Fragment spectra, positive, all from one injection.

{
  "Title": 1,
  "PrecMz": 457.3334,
  "peak_list": [[107.086, 18, "C8H11+"], [133.103, 15, "C10H13+"], [161.136, 16], [163.147, 13, "C12H19+"], [175.151, 15], [187.150, 13, "C14H19+"], [189.167, 42, "C14H21+"], [201.165, 16, "C15H21+"], [203.180, 31, "C15H23+"], [207.177, 16, "C14H23O+"], [291.203, 22], [393.318, 17, "C28H41O+"], [411.331, 17, "C28H43O2+"], [427.322, 25, "C28H43O3+"], [439.321, 78, "C29H43O3+"], [440.330, 27], [455.352, 22], [457.332, 100, "precursor"]]
}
Likely formula C29H44O4 ([M+H]+, ion C29H45O4+). It comes off at 345 s.
Structure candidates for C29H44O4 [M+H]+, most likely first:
30-Norhederagenin, C=C1CCC2(C(=O)O)CCC3(C)C(=CCC4C5(C)CCC(O)C(C)(CO)C5CCC43C)C2C1: 0.22
something else: 0.78

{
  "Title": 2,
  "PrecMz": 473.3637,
  "peak_list": [[111.081, 16, "C7H11O+"], [133.101, 16, "C10H13+"], [135.118, 11, "C10H15+"], [147.118, 17, "C11H15+"], [161.135, 13, "C12H17+"], [173.135, 14, "C13H17+"], [189.163, 13, "C14H21+"], [193.160, 14, "C13H21O+"], [203.185, 12], [207.178, 20, "C14H23O+"], [425.347, 22, "C29H45O2+"], [437.343, 23, "C30H45O2+"], [443.356, 21, "C29H47O3+"], [455.353, 48, "C30H47O3+"], [456.359, 12], [471.309, 16], [471.340, 11], [473.361, 100, "precursor"]]
}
Likely formula C30H48O4 ([M+H]+, ion C30H49O4+). It comes off at 346 s.
Structure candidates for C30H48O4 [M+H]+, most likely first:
CC1(C)CCC2(CO)CCC3(C)C(=CC(=O)C4C5(C)CCC(O)C(C)(CO)C5CCC43C)C2C1: 0.05
Hederagenin, CC1(C)CCC2(C(=O)O)CCC3(C)C(=CCC4C5(C)CCC(O)C(C)(CO)C5CCC43C)C2C1: 0.04
CC1(C)CCC23COC4(C=CC5C6(C)CCC(O)C(C)(CO)C6CCC5(C)C4(C)CC2O)C3C1: 0.04
24-hydroxyursolic acid, CC1CCC2(C(=O)O)CCC3(C)C(=CCC4C5(C)CCC(O)C(C)(CO)C5CCC43C)C2C1C: 0.03
something else: 0.84

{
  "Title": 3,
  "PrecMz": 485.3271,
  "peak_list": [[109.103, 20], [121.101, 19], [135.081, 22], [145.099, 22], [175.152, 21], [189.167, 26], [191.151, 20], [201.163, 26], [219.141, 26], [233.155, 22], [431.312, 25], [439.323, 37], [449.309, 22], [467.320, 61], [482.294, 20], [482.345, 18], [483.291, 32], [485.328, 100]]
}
Ion formula probably C30H45O5+. It comes off at 347 s.

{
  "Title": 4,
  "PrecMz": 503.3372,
  "peak_list": [[119.089, 16], [133.103, 18, "C10H13+"], [157.104, 16], [187.151, 19, "C14H19+"], [421.306, 25], [439.318, 38, "C29H43O3+"], [449.307, 25, "C30H41O3+"], [450.305, 19], [457.322, 19], [467.317, 100, "C30H43O4+"], [468.322, 17], [485.326, 75, "C30H45O5+"], [486.329, 33], [500.298, 16], [500.366, 17], [501.335, 21], [501.402, 16], [503.339, 55, "precursor"]]
}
The ion is C30H47O6+. This scan alone may not settle the call. It comes off at 347 s.

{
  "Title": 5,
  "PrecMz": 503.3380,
  "peak_list": [[159.114, 9], [161.136, 12], [221.157, 16, "C14H21O2+"], [233.157, 13, "C15H21O2+"], [247.171, 9, "C16H23O2+"], [369.248, 9, "C24H33O3+"], [421.311, 14, "C29H41O2+"], [439.323, 35, "C29H43O3+"], [440.321, 10], [449.311, 30, "C30H41O3+"], [457.337, 9, "C29H45O4+"], [467.316, 100, "C30H43O4+"], [468.322, 22], [485.327, 90, "C30H45O5+"], [486.337, 34], [487.330, 11], [501.303, 12], [503.340, 27, "precursor"]]
}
Likely formula C30H46O6 ([M+H]+, ion C30H47O6+). Likely class: Prenol lipids. It comes off at 348 s.

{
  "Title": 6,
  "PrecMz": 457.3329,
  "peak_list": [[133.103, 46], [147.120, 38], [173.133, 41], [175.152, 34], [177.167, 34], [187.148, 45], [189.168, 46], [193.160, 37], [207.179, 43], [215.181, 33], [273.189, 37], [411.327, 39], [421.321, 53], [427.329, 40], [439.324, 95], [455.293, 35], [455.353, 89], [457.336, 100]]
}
The ion is C29H45O4+. It comes off at 348 s.

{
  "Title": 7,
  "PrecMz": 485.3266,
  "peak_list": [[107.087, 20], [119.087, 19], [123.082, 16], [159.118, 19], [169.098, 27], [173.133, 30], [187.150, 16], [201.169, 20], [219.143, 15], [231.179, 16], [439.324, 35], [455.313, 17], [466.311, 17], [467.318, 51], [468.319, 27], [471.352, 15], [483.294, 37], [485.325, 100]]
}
Ion formula probably C30H45O5+. It comes off at 348 s.

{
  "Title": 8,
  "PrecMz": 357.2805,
  "peak_list": [[105.072, 4, "C8H9+"], [109.101, 5, "C8H13+"], [121.104, 5], [133.103, 11, "C10H13+"], [135.117, 12, "C10H15+"], [137.095, 4], [147.117, 15, "C11H15+"], [161.135, 11, "C12H17+"], [195.142, 6], [201.164, 4, "C15H21+"], [215.183, 11, "C16H23+"], [243.215, 6], [247.170, 6, "C16H23O2+"], [257.229, 5, "C19H29+"], [261.180, 4], [321.256, 5, "C24H33+"], [355.264, 16], [357.279, 100, "precursor"]]
}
The ion is C24H37O2+. Likely class: Steroids and steroid derivatives. It comes off at 350 s.

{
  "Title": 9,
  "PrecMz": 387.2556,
  "peak_list": [[81.069, 7, "C6H9+"], [95.083, 5], [161.097, 5, "C11H13O+"], [173.100, 8], [181.101, 6, "C14H13+"], [183.114, 6], [209.137, 5], [210.144, 7], [211.148, 6, "C16H19+"], [229.165, 5], [265.202, 5], [293.182, 5], [311.200, 18, "C21H27O2+"], [351.238, 19, "C24H31O2+"], [369.245, 64, "C24H33O3+"], [370.250, 13], [371.245, 7], [387.254, 100, "precursor"]]
}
Ion formula probably C24H35O4+. It comes off at 352 s.

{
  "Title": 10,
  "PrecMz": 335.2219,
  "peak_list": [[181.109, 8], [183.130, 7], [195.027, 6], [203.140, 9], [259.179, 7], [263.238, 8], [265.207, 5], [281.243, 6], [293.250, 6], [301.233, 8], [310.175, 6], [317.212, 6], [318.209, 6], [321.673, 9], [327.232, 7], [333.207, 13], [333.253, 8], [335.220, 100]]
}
Ion formula probably C20H31O4+. This scan alone may not settle the call. It comes off at 353 s.

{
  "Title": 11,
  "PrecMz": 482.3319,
  "peak_list": [[75.024, 23], [92.053, 23, "C3H10NS+"], [119.087, 13, "C9H11+"], [147.117, 13, "C11H15+"], [171.119, 14, "C13H15+"], [209.135, 14], [211.152, 12], [213.168, 12, "C13H25S+"], [229.164, 12, "C13H25OS+"], [319.243, 19, "C24H31+"], [337.254, 54], [428.301, 100, "C27H42NOS+"], [429.308, 28, "C24H45O4S+"], [446.311, 87, "C27H44NO2S+"], [447.314, 15], [464.320, 40, "C27H46NO3S+"], [465.322, 12], [482.330, 70, "precursor"]]
}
Tentatively CSCCNC(=O)CCC(C)C1CCC2C3C(O)CC4CC(O)CCC4(C)C3CC(O)C12C or a related isomer (C27H47NO4S, [M+H]+). Likely class: Steroids and steroid derivatives. It comes off at 354 s.
Structure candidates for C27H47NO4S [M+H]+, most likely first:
CSCCNC(=O)CCC(C)C1CCC2C3C(O)CC4CC(O)CCC4(C)C3CC(O)C12C: 0.41
CSCCNC(=O)CCC(C)C1CCC2C3C(O)C(O)C4CC(O)CCC4(C)C3CCC12C: 0.12
something else: 0.47

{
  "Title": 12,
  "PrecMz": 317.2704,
  "peak_list": [[81.071, 16, "C6H9+"], [95.084, 12, "C7H11+"], [97.104, 15], [107.086, 10, "C8H11+"], [121.103, 19, "C9H13+"], [125.134, 10, "C9H17+"], [135.121, 14], [137.061, 9], [147.118, 14, "C11H15+"], [165.132, 9], [193.158, 19], [224.059, 10], [245.228, 17, "C18H29+"], [263.238, 51, "C18H31O+"], [281.249, 100, "C18H33O2+"], [282.251, 17], [299.250, 13], [300.259, 13]]
}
Ion formula probably C18H37O4+. It comes off at 357 s.
Structure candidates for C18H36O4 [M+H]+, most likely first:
9,10-Dihydroxystearic acid, CCCCCCCCC(O)C(O)CCCCCCCC(=O)O: 0.26
9,12-dihydroxy stearic acid, CCCCCCC(O)CCC(O)CCCCCCCC(=O)O: 0.04
3,18-dihydroxyoctadecanoate, O=C(O)CC(O)CCCCCCCCCCCCCCCO: 0.03
something else: 0.67

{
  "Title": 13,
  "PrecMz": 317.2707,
  "peak_list": [[83.089, 19], [95.084, 23, "C7H11+"], [107.082, 26], [111.118, 24, "C8H15+"], [119.086, 21, "C9H11+"], [123.118, 14, "C9H15+"], [125.100, 15], [133.102, 23, "C10H13+"], [136.119, 12], [137.099, 12], [181.160, 29], [245.229, 16, "C18H29+"], [257.127, 14], [263.240, 45, "C18H31O+"], [278.264, 13], [281.251, 100, "C18H33O2+"], [282.252, 32], [307.182, 16]]
}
Ion formula probably C18H37O4+. It comes off at 358 s.
Structure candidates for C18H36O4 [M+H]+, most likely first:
9,10-Dihydroxystearic acid, CCCCCCCCC(O)C(O)CCCCCCCC(=O)O: 0.30
9,12-dihydroxy stearic acid, CCCCCCC(O)CCC(O)CCCCCCCC(=O)O: 0.03
8,11-dihydroxyoctadecanoic acid, CCCCCCCC(O)CCC(O)CCCCCCC(=O)O: 0.03
6,12-dihydroxyoctadecanoic acid, CCCCCCC(O)CCCCCC(O)CCCCC(=O)O: 0.03
something else: 0.61

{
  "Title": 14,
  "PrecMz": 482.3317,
  "peak_list": [[75.026, 18, "C3H7S+"], [92.053, 10, "C3H10NS+"], [119.086, 12, "C9H11+"], [159.118, 14, "C12H15+"], [174.095, 14, "C8H16NOS+"], [209.133, 12, "C16H17+"], [227.182, 10], [319.245, 28], [337.254, 55, "C24H33O+"], [428.301, 100, "C27H42NOS+"], [429.304, 33], [446.305, 96], [447.317, 27], [448.314, 14], [464.324, 46, "C27H46NO3S+"], [465.320, 10], [467.317, 10], [482.333, 77, "precursor"]]
}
Tentatively CSCCNC(=O)CCC(C)C1CCC2C3C(O)CC4CC(O)CCC4(C)C3CC(O)C12C or a related isomer (C27H47NO4S, [M+H]+). Likely class: Steroids and steroid derivatives. It comes off at 358 s.
Structure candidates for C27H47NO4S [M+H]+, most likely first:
CSCCNC(=O)CCC(C)C1CCC2C3C(O)CC4CC(O)CCC4(C)C3CC(O)C12C: 0.41
CSCCNC(=O)CCC(C)C1CCC2C3C(O)C(O)C4CC(O)CCC4(C)C3CCC12C: 0.12
something else: 0.47

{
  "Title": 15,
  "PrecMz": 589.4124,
  "peak_list": [[135.116, 9], [145.105, 5], [180.102, 11], [201.164, 7, "C15H21+"], [215.180, 5, "C16H23+"], [219.174, 6, "C15H23O+"], [245.193, 7, "C17H25O+"], [303.173, 6, "C22H23O+"], [421.348, 26, "C30H45O+"], [422.354, 10], [423.367, 10, "C30H47O+"], [424.369, 5], [439.358, 100, "C30H47O2+"], [440.357, 18], [457.365, 8, "C30H49O3+"], [571.398, 5, "C35H55O6+"], [587.309, 6], [587.404, 6]]
}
Likely formula C35H56O7 ([M+H]+, ion C35H57O7+). It comes off at 360 s.

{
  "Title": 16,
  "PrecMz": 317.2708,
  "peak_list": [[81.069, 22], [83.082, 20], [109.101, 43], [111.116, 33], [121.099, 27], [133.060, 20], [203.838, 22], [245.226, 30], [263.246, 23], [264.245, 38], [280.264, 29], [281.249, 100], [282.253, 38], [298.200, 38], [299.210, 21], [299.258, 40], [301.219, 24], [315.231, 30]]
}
Ion formula probably C18H37O4+. It comes off at 361 s.

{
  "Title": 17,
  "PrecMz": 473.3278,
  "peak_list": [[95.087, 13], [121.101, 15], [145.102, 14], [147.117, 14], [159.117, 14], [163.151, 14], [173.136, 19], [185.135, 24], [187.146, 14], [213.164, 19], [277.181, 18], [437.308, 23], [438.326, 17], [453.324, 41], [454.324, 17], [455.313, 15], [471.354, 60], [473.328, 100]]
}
Ion formula probably C29H45O5+. It comes off at 362 s.

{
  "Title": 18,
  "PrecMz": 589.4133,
  "peak_list": [[111.084, 11], [119.087, 22, "C9H11+"], [145.102, 13, "C11H13+"], [189.164, 14, "C14H21+"], [238.132, 16], [303.170, 16], [411.368, 12, "C29H47O+"], [421.347, 86, "C30H45O+"], [422.350, 21], [439.359, 100, "C30H47O2+"], [440.367, 28], [457.371, 31, "C30H49O3+"], [570.346, 13], [586.358, 16], [586.405, 13], [587.350, 18], [587.402, 12], [589.408, 15, "precursor"]]
}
Ion formula probably C35H57O7+. It comes off at 362 s.

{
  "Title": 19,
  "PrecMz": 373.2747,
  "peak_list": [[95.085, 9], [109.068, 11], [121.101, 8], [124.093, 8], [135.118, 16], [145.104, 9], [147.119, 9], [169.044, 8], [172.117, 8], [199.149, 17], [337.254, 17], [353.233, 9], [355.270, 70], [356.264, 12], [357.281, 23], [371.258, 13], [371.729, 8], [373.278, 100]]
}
Ion formula probably C24H37O3+. It comes off at 363 s.

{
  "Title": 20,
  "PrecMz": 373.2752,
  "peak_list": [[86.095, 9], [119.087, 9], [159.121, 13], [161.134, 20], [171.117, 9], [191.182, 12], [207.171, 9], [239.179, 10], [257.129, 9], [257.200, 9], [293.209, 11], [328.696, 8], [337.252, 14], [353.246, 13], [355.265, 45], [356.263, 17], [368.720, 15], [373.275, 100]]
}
Losses from the precursor: H2O to 355.265, 2 H2O to 337.252. Small ions: 86.095 C5H12N+. It comes off at 364 s.

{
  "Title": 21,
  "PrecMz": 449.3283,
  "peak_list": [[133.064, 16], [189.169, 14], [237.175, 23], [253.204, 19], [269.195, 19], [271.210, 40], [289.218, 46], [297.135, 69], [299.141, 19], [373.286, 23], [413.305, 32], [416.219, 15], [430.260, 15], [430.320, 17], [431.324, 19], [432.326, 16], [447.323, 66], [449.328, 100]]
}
Ion formula probably C27H45O5+. It comes off at 366 s.

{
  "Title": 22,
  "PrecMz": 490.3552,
  "peak_list": [[109.101, 35, "C8H13+"], [118.092, 22], [145.103, 22, "C11H13+"], [147.117, 32, "C11H15+"], [157.104, 23, "C12H13+"], [159.117, 21, "C12H15+"], [177.165, 64, "C13H21+"], [184.071, 21], [189.166, 44, "C14H21+"], [455.320, 94, "C29H43O4+"], [456.322, 33], [470.325, 22], [473.326, 100, "C29H45O5+"], [474.341, 28], [487.326, 31], [487.349, 31], [488.311, 28], [488.334, 30]]
}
Ion formula probably C29H48NO5+. It comes off at 367 s.

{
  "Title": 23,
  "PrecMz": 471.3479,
  "peak_list": [[107.086, 24, "C8H11+"], [109.102, 28, "C8H13+"], [123.119, 21, "C9H15+"], [133.102, 36, "C10H13+"], [159.120, 27, "C12H15+"], [173.133, 23, "C13H17+"], [175.149, 22, "C13H19+"], [177.165, 37, "C13H21+"], [215.180, 19, "C16H23+"], [275.168, 20, "C17H23O3+"], [423.327, 18, "C29H43O2+"], [425.350, 21], [451.316, 23], [453.341, 59, "C30H45O3+"], [454.341, 20], [455.317, 20, "C29H43O4+"], [469.333, 43], [471.345, 100, "precursor"]]
}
[M+H]+ of C30H46O4, probably enoxolone, CC1(C(=O)O)CCC2(C)CCC3(C)C(=CC(=O)C4C5(C)CCC(O)C(C)(C)C5CCC43C)C2C1. It comes off at 371 s.
Structure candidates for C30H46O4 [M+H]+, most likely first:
enoxolone, CC1(C(=O)O)CCC2(C)CCC3(C)C(=CC(=O)C4C5(C)CCC(O)C(C)(C)C5CCC43C)C2C1: 0.78
something else: 0.22

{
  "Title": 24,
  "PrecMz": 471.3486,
  "peak_list": [[95.086, 16, "C7H11+"], [109.102, 18, "C8H13+"], [135.117, 16, "C10H15+"], [149.134, 26, "C11H17+"], [159.120, 23], [173.135, 18, "C13H17+"], [187.152, 17], [189.164, 16, "C14H21+"], [203.146, 19, "C14H19O+"], [275.166, 24, "C17H23O3+"], [303.196, 22, "C19H27O3+"], [423.326, 19, "C29H43O2+"], [451.323, 51], [452.321, 21], [453.337, 23, "C30H45O3+"], [455.321, 23, "C29H43O4+"], [469.331, 100], [471.347, 27, "precursor"]]
}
The ion is C30H47O4+. It comes off at 372 s.

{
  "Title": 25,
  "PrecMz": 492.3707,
  "peak_list": [[100.076, 24, "C5H10NO+"], [135.120, 10], [159.120, 24], [162.138, 10], [184.075, 13, "C12H10NO+"], [201.164, 11, "C15H21+"], [205.159, 8, "C14H21O+"], [455.322, 20], [456.352, 100, "C29H46NO3+"], [457.355, 29], [459.305, 9], [471.352, 11], [474.362, 27, "C29H48NO4+"], [475.374, 14], [489.281, 13], [490.291, 27], [490.345, 22], [492.366, 65, "precursor"]]
}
Ion formula probably C29H50NO5+. Likely class: Steroids and steroid derivatives. It comes off at 375 s.

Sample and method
Organism or sample type: Mus musculus
MS platform: maXis
Sample metadata: genotype: Cd8a knockout; treatment: normal chow diet; health: obese, CD8KO; material: feces; antibiotics: none; extract: ethanol-water (9:1); strain: C57Bl/6; method: reverse phase C18, ESI positive, maXis Impact HD; time: 11 months
Title: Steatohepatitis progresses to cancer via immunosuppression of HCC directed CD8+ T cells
